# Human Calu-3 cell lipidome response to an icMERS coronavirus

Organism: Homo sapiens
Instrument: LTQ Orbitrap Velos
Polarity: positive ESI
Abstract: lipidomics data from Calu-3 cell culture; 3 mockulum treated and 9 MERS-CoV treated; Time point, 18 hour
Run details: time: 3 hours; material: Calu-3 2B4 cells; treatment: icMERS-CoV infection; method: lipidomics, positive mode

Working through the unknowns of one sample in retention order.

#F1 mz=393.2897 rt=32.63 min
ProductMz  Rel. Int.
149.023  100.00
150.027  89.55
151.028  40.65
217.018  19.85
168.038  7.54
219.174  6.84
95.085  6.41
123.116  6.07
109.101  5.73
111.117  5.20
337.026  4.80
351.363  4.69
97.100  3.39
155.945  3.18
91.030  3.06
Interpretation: Fragments with one fitting formula: 123.116 C9H15+, 111.117 C8H15+, 109.101 C8H13+, 95.085 C7H11+.

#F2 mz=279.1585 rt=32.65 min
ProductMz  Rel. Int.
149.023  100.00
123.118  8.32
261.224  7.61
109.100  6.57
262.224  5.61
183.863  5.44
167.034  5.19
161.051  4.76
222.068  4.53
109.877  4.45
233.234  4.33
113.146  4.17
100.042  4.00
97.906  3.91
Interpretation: Likely formula C16H22O4 ([M+H]+, ion C16H23O4+). Likely class: Benzene and substituted derivatives. A better scan would help confirm this.
Possible structures for C16H22O4 [M+H]+ (probability): Dibutyl phthalate, CCCCOC(=O)c1ccccc1C(=O)OCCCC, p=9%; Diisobutyl phthalate, CC(C)COC(=O)c1ccccc1C(=O)OCC(C)C, p=3%; none of these, p=88%
Peaks: 167.034 C8H7O4+; 149.023 C8H5O3+

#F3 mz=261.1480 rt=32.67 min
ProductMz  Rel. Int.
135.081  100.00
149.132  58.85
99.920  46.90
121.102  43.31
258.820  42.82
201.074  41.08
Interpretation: Tentative composition C16H21O3+.
Possible structures for C16H20O3 [M+H]+ (probability): COc1ccc(CC2(C)C(=O)CCCC2=O)cc1C, p=10%; none of these, p=90%
Peaks: 149.132 C11H17+; 135.081 C9H11O+; 121.102 C9H13+

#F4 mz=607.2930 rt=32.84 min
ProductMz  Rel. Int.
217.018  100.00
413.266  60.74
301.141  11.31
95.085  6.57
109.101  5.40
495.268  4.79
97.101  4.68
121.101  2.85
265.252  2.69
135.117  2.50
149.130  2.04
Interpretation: Fragments with one fitting formula: 109.101 C8H13+, 95.085 C7H11+.

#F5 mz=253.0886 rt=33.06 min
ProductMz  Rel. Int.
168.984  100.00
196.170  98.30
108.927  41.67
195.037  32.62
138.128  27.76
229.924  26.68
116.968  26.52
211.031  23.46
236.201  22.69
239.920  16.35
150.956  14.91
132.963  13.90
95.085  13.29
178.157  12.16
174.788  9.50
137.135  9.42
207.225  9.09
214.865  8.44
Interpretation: Fragments with one fitting formula: 95.085 C7H11+.

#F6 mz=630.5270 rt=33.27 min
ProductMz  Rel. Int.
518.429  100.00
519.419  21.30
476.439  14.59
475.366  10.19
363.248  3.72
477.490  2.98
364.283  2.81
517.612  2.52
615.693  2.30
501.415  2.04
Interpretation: Likely inorganic or metal-containing ion. A better scan would help confirm this.

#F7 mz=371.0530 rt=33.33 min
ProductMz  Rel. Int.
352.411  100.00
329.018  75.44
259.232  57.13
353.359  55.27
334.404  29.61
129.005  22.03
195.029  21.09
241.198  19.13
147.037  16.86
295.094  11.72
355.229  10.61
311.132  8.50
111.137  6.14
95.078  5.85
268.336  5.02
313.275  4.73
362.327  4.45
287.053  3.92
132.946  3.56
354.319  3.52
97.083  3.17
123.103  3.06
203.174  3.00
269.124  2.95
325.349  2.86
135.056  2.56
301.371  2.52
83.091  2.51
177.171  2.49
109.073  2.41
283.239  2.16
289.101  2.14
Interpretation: Likely metal adduct ion. A better scan would help confirm this.

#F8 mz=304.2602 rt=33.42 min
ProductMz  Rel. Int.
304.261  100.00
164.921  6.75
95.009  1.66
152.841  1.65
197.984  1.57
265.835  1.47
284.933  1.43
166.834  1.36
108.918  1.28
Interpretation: Ion formula C18H35NNaO+; adduct and structure open. This ion alone may not settle the call.

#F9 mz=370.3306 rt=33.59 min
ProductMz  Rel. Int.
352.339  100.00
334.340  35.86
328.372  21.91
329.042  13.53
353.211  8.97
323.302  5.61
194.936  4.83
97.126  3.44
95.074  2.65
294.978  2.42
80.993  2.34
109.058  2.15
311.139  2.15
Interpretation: Ion formula C22H44NO3+; adduct and structure open. A better scan would help confirm this. Some main peaks are unassigned, so the spectrum may be mixed.

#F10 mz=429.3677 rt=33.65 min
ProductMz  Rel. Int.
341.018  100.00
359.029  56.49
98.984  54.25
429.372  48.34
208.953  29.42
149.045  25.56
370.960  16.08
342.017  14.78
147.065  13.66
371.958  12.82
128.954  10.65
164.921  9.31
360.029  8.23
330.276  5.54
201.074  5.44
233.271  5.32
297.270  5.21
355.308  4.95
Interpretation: Likely siloxane background ion.

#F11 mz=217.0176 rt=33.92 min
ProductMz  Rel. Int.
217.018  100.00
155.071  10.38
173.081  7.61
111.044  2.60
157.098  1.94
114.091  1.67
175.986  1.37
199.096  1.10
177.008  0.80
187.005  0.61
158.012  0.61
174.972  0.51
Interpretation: Fragments with one fitting formula: 111.044 C6H7O2+.

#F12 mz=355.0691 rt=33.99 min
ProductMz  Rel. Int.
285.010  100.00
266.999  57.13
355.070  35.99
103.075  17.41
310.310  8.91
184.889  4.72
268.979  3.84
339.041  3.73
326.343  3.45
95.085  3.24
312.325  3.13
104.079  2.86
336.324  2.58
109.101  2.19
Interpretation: Likely siloxane background ion.

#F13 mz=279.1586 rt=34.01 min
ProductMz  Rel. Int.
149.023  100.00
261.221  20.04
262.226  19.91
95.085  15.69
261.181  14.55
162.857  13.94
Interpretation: Likely formula C16H22O4 ([M+H]+, ion C16H23O4+). Likely class: Benzene and substituted derivatives. A better scan would help confirm this.
Peaks: 149.023 C8H5O3+; 95.085 C7H11+

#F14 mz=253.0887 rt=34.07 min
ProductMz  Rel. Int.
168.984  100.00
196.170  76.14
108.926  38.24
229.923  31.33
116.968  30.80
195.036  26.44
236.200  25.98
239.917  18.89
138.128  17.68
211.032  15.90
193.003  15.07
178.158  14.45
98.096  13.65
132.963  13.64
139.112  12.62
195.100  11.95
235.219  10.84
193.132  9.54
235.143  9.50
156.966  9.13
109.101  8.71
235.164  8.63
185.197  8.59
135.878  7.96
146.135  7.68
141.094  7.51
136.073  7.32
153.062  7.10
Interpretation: Fragments with one fitting formula: 139.112 C9H15O+, 109.101 C8H13+.

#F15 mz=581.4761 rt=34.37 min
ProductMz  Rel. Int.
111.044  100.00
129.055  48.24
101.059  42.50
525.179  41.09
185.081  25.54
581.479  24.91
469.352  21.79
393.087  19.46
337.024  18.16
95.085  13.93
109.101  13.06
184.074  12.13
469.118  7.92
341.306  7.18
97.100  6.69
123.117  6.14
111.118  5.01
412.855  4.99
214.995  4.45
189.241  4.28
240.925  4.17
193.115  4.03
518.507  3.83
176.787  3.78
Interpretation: Ranked ion formulas (unconfirmed): C35H65O6+ (60% of fragment height). If right, neutral C35H64O6, [M+H]+. If C35H65O6+: main product ions: 469.352 C27H49O6+, 341.306 C21H41O3+, 185.081 C9H13O4+, 129.055 C6H9O3+, 123.117 C9H15+, 111.118 C8H15+, 111.044 C6H7O2+, 109.101 C8H13+, 101.059 C5H9O2+, 97.100 C7H13+, 95.085 C7H11+.

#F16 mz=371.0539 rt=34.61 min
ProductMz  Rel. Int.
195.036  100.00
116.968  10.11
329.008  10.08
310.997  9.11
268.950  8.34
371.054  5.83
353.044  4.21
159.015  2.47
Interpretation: Likely metal adduct ion. A better scan would help confirm this.
